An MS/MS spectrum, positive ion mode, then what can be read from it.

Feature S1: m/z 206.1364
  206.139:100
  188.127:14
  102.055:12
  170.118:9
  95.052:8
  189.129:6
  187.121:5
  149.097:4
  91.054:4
Best ion formula, uncertain: C9H20NO4+. A better scan would help confirm this. Elutes at 169 s.
Candidates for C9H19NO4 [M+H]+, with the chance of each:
- Dexpanthenol, CC(C)(CO)C(O)C(=O)NCCCO (31%)
- CC(NCCCCCC(=O)O)C(O)O (9%)
- CCCC(O)C1NC(CO)C(O)C1O (3%)
- other (57%)
Peak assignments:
- 91.054 = C7H7+
- 102.055 = C4H8NO2+
- 170.118 = C9H16NO2+ loss of 2 H2O
- 188.127 = C9H18NO3+ loss of H2O
- 206.139 = C9H20NO4+ precursor

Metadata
Source: Homo sapiens
Instrument: maXis
Preparation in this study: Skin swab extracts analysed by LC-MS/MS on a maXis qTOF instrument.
Material: skin swab extract
Data set: skin swabs
MassIVE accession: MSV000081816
